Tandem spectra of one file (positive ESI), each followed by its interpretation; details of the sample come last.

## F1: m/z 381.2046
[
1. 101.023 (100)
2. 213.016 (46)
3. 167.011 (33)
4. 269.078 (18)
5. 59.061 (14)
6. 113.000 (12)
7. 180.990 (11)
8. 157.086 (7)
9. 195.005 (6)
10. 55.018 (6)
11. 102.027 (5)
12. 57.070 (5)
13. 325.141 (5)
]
By mass alone: 157.086 C8H13O3+, 101.023 C4H5O3+, 55.018 C3H3O+. Candidate ion formulas, none certain: C17H34O7P+, score 0.58. The first would be C17H33O7P as [M+H]+. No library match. Retention 248 s.

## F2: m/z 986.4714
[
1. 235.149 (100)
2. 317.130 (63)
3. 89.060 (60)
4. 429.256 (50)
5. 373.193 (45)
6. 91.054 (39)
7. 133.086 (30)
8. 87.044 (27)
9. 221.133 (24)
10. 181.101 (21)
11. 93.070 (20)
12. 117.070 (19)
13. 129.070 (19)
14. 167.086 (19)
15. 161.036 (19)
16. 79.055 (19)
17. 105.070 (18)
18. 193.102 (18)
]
By mass alone: 133.086 C6H13O3+, 93.070 C7H9+, 91.054 C7H7+, 89.060 C4H9O2+, 87.044 C4H7O2+. Formula: undetermined. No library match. Retention 248 s.

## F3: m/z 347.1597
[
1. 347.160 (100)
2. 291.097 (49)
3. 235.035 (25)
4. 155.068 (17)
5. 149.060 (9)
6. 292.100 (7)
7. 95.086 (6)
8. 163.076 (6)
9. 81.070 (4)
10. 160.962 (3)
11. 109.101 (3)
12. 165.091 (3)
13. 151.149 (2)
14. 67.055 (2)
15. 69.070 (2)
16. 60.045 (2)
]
Mass differences fit C4H8 to 291.097. Tentative composition C14H29NaO6P+. Estimated probability 0.69. Retention 249 s.
Chance of each structure for C14H29O6P [M+Na]+: CCCCOC(=O)COP(=O)(OCCCC)OCCCC (in silico), p=13% | not listed, p=87%

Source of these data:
Organism: Homo sapiens
Acquired on: Q Exactive
Study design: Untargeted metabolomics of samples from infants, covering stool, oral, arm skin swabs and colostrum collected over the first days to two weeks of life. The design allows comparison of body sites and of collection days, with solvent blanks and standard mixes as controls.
Material: feces
Time: day 6
Extract: ethanol-water (9:1)
Method: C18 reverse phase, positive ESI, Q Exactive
Keywords: SEED, untargeted metabolomics, fecal
